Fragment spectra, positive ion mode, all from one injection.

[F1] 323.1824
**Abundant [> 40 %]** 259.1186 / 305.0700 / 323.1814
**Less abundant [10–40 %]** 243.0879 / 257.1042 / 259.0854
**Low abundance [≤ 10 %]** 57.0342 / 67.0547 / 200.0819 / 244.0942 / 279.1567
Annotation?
By mass alone: 67.0547 C5H7+, 57.0342 C3H5O+. tR 246 s.

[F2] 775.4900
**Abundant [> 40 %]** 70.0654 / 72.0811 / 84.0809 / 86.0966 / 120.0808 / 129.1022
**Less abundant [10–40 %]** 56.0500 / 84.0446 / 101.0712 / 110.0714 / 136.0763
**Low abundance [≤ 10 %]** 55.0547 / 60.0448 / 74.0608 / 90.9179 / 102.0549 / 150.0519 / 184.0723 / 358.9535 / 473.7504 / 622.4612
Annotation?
By mass alone: 136.0763 C8H10NO+, 129.1022 C6H13N2O+, 120.0808 C8H10N+, 110.0714 C5H8N3+, 102.0549 C4H8NO2+, 101.0712 C4H9N2O+, 86.0966 C5H12N+, 84.0809 C5H10N+, 84.0446 C4H6NO+, 72.0811 C4H10N+, 70.0654 C4H8N+, 60.0448 C2H6NO+, 56.0500 C3H6N+, 55.0547 C4H7+. tR 256 s.

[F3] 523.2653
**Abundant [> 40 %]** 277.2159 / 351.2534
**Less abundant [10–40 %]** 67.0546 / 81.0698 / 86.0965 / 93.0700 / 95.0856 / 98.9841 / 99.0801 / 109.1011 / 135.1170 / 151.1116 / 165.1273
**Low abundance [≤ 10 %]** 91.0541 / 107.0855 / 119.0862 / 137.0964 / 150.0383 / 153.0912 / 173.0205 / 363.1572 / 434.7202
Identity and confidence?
By mass alone: 165.1273 C11H17O+, 151.1116 C10H15O+, 137.0964 C9H13O+, 135.1170 C10H15+, 119.0862 C9H11+, 109.1011 C8H13+, 107.0855 C8H11+, 95.0856 C7H11+, 93.0700 C7H9+, 91.0541 C7H7+, 86.0965 C5H12N+, 81.0698 C6H9+, 67.0546 C5H7+. tR 225 s.

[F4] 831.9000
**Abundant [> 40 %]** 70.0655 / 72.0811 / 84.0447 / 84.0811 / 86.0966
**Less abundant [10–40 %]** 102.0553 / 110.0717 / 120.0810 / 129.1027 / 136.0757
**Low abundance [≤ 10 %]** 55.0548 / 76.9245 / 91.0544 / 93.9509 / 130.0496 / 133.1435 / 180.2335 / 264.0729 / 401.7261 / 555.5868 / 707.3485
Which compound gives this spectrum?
By mass alone: 136.0757 C8H10NO+, 130.0496 C5H8NO3+, 129.1027 C6H13N2O+, 120.0810 C8H10N+, 102.0553 C4H8NO2+, 91.0544 C7H7+, 86.0966 C5H12N+, 84.0811 C5H10N+, 84.0447 C4H6NO+, 72.0811 C4H10N+, 70.0655 C4H8N+, 55.0548 C4H7+. tR 254 s.

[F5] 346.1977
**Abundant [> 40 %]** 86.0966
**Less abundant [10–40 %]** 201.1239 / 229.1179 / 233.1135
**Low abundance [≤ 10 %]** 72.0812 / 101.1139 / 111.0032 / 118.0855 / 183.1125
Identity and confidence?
[M+H]+ of C15H27N3O6; a weak lead is Leu-Asp-Val, CC(C)CC(N)C(=O)NC(CC(=O)O)C(=O)NC(C(=O)O)C(C)C or something close to it. tR 132 s.
Chance of each structure for C15H27N3O6 [M+H]+: Leu-Asp-Val, CC(C)CC(N)C(=O)NC(CC(=O)O)C(=O)NC(C(=O)O)C(C)C (0.22); Ile-Asp-Val, CCC(C)C(N)C(=O)NC(CC(=O)O)C(=O)NC(C(=O)O)C(C)C (0.04); not listed (0.74)
Assigned peaks: m/z 72.0812 C4H10N+; m/z 86.0966 C5H12N+; m/z 118.0855 C5H12NO2+; m/z 183.1125 C9H15N2O2+; m/z 201.1239 C9H17N2O3+; m/z 229.1179 C10H17N2O4+; m/z 233.1135 C9H17N2O5+

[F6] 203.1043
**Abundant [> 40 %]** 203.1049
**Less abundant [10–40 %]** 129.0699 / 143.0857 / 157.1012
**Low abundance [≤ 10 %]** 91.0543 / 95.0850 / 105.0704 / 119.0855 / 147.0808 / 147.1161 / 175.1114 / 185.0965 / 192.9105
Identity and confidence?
Tentative composition C11H16NaO2+. tR 265 s.
Assigned peaks: m/z 91.0543 C7H7+; m/z 95.0850 C7H11+; m/z 105.0704 C8H9+ (C3H7NaO2 lost); m/z 119.0855 C9H11+ (C2H5NaO2 lost); m/z 129.0699 C10H9+ (CH7NaO2 lost); m/z 143.0857 C11H11+ (H5NaO2 lost); m/z 147.0808 C10H11O+ (CH5NaO lost); m/z 203.1049 C11H16NaO2+ precursor

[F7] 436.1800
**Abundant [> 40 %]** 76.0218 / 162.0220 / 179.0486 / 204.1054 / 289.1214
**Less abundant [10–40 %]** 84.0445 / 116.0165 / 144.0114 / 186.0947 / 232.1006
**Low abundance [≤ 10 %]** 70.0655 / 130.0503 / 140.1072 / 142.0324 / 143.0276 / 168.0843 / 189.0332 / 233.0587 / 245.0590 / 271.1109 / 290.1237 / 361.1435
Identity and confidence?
By mass alone: 140.1072 C8H14NO+, 130.0503 C5H8NO3+, 84.0445 C4H6NO+. tR 175 s.

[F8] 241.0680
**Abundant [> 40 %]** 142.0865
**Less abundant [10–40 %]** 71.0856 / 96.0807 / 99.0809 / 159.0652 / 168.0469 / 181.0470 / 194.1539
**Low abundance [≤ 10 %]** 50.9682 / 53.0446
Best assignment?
Tentative composition C9H14NaO6+. This scan alone may not settle the call. tR 237 s.

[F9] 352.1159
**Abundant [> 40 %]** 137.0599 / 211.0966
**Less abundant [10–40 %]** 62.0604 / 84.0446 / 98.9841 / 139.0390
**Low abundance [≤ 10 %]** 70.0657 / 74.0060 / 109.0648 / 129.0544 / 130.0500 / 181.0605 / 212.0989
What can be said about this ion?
Mass differences fit C2H8NO4P to 211.0966. By mass alone: 139.0390 C7H7O3+, 130.0500 C5H8NO3+, 129.0544 C6H9O3+, 109.0648 C7H9O+, 84.0446 C4H6NO+, 70.0657 C4H8N+, 62.0604 C2H8NO+. tR 32 s.

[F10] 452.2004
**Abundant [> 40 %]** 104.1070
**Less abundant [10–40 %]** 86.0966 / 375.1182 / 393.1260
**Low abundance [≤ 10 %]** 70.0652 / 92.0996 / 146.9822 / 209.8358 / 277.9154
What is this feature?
Candidate ion formulas, none certain: C33H26NO+ (score 0.57, explains 76%). Top candidate: [M+H]+ of C33H25NO. Under C33H26NO+: assigned ions: 393.1260 C30H17O+, 86.0966 C5H12N+, 70.0652 C4H8N+. Mass differences fit C3H9N to 393.1260. tR 161 s.

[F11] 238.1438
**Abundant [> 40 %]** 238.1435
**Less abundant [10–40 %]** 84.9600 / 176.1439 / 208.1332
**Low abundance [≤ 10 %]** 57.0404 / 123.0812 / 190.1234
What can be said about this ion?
Mass differences fit CH2O to 208.1332. By mass alone: 123.0812 C8H11O+. tR 145 s.

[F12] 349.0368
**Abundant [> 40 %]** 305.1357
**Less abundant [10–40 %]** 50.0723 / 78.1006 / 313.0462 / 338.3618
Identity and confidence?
The ion is C12H14KN4O4S+. This ion alone may not settle the call. tR 217 s.

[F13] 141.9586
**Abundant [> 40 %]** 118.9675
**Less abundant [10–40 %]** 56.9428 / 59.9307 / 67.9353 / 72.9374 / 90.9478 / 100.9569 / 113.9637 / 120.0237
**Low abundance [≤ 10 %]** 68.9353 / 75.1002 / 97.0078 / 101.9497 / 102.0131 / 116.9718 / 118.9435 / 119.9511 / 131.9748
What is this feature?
Reads as inorganic or metal-containing ion. tR 247 s.

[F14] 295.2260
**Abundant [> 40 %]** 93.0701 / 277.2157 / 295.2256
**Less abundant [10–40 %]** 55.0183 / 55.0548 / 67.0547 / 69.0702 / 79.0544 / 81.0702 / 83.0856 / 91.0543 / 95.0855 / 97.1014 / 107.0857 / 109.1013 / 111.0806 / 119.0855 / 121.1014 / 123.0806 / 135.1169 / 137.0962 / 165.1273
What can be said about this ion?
Mass differences fit H2O to 277.2157. By mass alone: 165.1273 C11H17O+, 137.0962 C9H13O+, 135.1169 C10H15+, 123.0806 C8H11O+, 121.1014 C9H13+, 119.0855 C9H11+, 111.0806 C7H11O+, 109.1013 C8H13+, 107.0857 C8H11+, 97.1014 C7H13+, 95.0855 C7H11+, 93.0701 C7H9+, 91.0543 C7H7+, 83.0856 C6H11+, 81.0702 C6H9+, 79.0544 C6H7+, 69.0702 C5H9+, 67.0547 C5H7+, 55.0548 C4H7+, 55.0183 C3H3O+. tR 265 s.

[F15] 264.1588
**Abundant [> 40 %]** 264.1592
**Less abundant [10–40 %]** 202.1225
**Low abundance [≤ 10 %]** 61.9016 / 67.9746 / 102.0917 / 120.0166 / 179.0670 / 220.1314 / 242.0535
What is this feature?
The ion is C15H22NO3+. This scan alone may not settle the call. tR 160 s.
Assigned peaks: m/z 102.0917 C5H12NO+; m/z 202.1225 C13H16NO+ (C2H6O2 lost); m/z 264.1592 C15H22NO3+ precursor

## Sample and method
Source: Mus musculus
Acquired on: Q Exactive
Preparation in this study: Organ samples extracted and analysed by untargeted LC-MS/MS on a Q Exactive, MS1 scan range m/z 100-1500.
Sample metadata: material: lung; sex: female
Dataset: ABX 3D Mouse Plates 22-28
